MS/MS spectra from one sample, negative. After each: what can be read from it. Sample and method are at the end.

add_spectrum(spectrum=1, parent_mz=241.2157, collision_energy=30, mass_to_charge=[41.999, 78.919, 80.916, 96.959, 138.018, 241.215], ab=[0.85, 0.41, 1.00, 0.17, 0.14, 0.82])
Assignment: Ion formula C15H29O2-; adduct and structure open. A better scan would help confirm this. Much of the strong signal is not assigned to this ion. Retention 0.8 min.

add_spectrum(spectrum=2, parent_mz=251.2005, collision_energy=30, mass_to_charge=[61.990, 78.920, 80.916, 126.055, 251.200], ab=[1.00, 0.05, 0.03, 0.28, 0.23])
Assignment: Ion formula probably C16H27O2-. A better scan would help confirm this. Much of the strong signal is not assigned to this ion. Retention 0.8 min.

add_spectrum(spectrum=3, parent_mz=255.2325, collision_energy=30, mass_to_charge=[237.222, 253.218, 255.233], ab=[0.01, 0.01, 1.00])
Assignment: Ion formula C16H31O2-; adduct and structure open. A better scan would help confirm this. Estimated probability 0.95. Retention 0.8 min.
Chance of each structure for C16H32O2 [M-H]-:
- 12,13-dimethyltetradecanoic acid, CC(C)C(C)CCCCCCCCCCC(=O)O (0.22)
- 3,13-dimethyltetradecanoic acid, CC(C)CCCCCCCCCC(C)CC(=O)O (0.04)
- none of these (0.74)
Assigned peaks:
- 255.233: C16H31O2- (precursor)
- 237.222: C16H29O- loss of H2O

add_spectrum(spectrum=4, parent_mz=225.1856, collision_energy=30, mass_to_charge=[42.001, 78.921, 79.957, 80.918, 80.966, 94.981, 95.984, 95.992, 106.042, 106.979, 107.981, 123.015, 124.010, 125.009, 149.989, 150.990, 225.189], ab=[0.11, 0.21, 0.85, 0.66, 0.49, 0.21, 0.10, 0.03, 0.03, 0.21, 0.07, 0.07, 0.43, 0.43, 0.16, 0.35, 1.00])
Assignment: Ion formula probably C14H25O2-. Much of the strong signal is not assigned to this ion. Retention 0.9 min.

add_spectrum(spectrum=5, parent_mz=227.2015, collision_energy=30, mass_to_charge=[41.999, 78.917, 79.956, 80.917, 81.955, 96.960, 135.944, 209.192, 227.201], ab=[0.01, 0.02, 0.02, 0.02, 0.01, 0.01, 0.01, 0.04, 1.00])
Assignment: Ion formula probably C14H27O2-. Retention 0.9 min.

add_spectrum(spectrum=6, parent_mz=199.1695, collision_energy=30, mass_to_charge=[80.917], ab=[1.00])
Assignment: Ion formula probably C12H23O2-. A better scan would help confirm this. Much of the strong signal is not assigned to this ion. Retention 0.9 min.

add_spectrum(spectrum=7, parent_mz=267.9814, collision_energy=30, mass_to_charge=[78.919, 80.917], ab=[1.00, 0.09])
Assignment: Likely inorganic or metal-containing ion. Estimated probability 0.80. Retention 0.9 min.

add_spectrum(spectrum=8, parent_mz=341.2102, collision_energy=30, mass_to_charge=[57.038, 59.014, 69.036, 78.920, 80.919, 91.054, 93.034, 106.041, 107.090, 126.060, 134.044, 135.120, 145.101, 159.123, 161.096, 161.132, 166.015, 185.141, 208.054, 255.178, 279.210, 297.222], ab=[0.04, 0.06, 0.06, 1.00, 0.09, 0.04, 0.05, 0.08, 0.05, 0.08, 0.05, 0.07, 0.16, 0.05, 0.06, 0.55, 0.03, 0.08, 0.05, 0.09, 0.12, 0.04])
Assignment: Ion formula probably C22H29O3-. Retention 0.9 min.

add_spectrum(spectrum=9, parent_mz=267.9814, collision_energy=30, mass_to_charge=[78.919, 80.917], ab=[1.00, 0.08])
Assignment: Likely inorganic or metal-containing ion. Estimated probability 0.80. Retention 0.9 min.

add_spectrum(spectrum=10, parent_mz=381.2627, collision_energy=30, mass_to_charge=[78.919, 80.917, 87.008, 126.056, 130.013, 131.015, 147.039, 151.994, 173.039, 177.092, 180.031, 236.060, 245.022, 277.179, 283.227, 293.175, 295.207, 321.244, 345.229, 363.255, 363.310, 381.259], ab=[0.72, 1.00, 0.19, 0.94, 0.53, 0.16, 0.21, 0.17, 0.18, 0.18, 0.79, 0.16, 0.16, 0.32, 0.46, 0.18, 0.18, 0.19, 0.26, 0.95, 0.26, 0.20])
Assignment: Ion formula probably C22H37O5-. Much of the strong signal is not assigned to this ion. The spectrum may be mixed. Retention 0.9 min.

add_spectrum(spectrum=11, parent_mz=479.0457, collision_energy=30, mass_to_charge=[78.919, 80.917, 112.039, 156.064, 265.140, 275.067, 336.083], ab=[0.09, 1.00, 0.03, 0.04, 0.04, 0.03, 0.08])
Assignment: Likely inorganic or metal-containing ion. A better scan would help confirm this. Estimated probability 0.78. Retention 0.9 min.

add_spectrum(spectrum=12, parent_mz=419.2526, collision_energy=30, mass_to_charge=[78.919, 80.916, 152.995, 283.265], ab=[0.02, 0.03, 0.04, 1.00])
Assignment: Ion formula probably C21H40O6P-. Estimated probability 0.67. Retention 0.9 min.
Chance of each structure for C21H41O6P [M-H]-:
- CPA(18:0/0:0), CCCCCCCCCCCCCCCCCC(=O)OCC1COP(=O)(O)O1 (0.46)
- none of these (0.54)
Assigned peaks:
- 283.265: C18H35O2-
- 152.995: C3H6O5P-

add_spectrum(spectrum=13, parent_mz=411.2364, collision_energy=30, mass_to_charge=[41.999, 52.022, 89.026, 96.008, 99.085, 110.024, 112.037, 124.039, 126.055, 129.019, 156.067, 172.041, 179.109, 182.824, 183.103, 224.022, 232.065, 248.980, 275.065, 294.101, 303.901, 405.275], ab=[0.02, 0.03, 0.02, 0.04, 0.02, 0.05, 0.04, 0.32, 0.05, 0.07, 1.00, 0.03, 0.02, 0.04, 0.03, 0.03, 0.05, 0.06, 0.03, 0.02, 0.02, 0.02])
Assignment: Ion formula probably C22H35O7-. A better scan would help confirm this. Much of the strong signal is not assigned to this ion. The spectrum may be mixed. Retention 0.9 min.

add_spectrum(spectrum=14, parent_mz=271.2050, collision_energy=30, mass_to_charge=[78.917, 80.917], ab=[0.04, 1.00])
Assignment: Ion formula probably C19H27O-. Another ion of the same compound would help confirm this. Much of the strong signal is not assigned to this ion. The spectrum may be mixed. Retention 0.9 min.

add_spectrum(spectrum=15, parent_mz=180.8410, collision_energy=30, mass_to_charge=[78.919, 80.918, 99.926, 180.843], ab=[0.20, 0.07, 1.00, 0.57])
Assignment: Likely inorganic or metal-containing ion. Estimated probability 0.80. Retention 1.0 min.

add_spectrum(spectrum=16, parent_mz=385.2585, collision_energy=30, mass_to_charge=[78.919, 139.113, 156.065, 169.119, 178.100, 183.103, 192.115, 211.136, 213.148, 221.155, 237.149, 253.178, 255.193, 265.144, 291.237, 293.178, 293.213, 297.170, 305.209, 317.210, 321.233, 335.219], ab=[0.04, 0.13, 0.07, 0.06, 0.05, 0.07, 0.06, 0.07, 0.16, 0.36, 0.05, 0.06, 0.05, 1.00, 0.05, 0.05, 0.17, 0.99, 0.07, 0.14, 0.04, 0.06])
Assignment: Candidate ion formulas, none certain: C22H33N4O2-, score 0.09. Retention 1.0 min.

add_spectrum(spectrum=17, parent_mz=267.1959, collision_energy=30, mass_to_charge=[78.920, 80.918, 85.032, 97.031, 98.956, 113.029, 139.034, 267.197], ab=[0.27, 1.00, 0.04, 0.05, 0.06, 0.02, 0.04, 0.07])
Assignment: Ion formula probably C16H27O3-. A better scan would help confirm this. Much of the strong signal is not assigned to this ion. The spectrum may be mixed. Retention 1.0 min.

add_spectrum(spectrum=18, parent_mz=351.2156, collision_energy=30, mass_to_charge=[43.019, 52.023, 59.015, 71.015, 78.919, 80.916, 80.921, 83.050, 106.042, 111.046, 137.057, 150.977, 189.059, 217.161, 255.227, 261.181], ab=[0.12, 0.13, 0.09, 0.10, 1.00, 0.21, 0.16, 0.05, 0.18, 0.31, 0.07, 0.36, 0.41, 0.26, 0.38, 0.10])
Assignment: Ion formula probably C20H31O5-. Another ion of the same compound would help confirm this. Much of the strong signal is not assigned to this ion. Retention 1.0 min.

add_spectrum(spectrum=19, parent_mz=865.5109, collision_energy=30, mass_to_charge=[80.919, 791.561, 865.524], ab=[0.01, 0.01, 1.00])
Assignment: Ion formula probably C42H79N2O12P2-. Another ion of the same compound would help confirm this. Retention 1.0 min.

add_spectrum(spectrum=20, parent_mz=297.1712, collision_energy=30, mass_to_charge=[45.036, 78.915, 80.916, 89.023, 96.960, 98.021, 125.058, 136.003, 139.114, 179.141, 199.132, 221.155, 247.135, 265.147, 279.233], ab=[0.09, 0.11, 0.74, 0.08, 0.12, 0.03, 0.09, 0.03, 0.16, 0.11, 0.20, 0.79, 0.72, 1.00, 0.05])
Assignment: C16H25O5-; most likely C16H26O5 as [M-H]-. No structure assigned. A better scan would help confirm this. Estimated probability 0.92. Retention 1.0 min.
Chance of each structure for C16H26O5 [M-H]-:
- 9-(2-methoxy-3,4-dimethyl-5-oxofuran-2-yl)nonanoic acid, COC1(CCCCCCCCC(=O)O)OC(=O)C(C)=C1C (in silico) (0.12)
- none of these (0.88)
Assigned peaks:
- 265.147: C15H21O4- loss of CH4O
- 247.135: C15H19O3- loss of CH6O2
- 221.155: C14H21O2- loss of C2H4O3
- 199.132: C11H19O3- loss of C5H6O2
- 139.114: C9H15O-
- 89.023: C3H5O3-
- 45.036: C2H5O-

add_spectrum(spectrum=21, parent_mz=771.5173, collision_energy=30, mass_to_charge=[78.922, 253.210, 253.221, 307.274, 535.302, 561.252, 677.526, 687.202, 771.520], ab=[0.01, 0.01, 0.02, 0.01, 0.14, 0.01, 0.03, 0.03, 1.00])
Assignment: C42H76O10P-; most likely C42H77O10P as [M-H]-. No structure assigned. A better scan would help confirm this. Estimated probability 0.82. Retention 1.0 min.
Assigned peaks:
- 771.520: C42H76O10P- (precursor)
- 535.302: C26H48O9P-

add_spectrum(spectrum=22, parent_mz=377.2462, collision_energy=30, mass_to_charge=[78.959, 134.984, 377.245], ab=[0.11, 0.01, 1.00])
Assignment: C19H38O5P-; most likely C19H39O5P as [M-H]-. No structure assigned. Estimated probability 0.97. Retention 1.0 min.
Chance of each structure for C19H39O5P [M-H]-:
- CCCCCCCCCCCCCCCCOCC1COP(=O)(O)O1 (0.12)
- none of these (0.88)
Assigned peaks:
- 377.245: C19H38O5P- (precursor)
- 134.984: C3H4O4P-
- 78.959: O3P-

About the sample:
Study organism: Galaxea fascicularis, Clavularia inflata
Mass spectrometer: ABI Sciex 6600 TripleTOF
Time: 72 h
Method: HILIC, negative mode
Material: whole coral holobiont
Treatment: control (27 °C)
Sample: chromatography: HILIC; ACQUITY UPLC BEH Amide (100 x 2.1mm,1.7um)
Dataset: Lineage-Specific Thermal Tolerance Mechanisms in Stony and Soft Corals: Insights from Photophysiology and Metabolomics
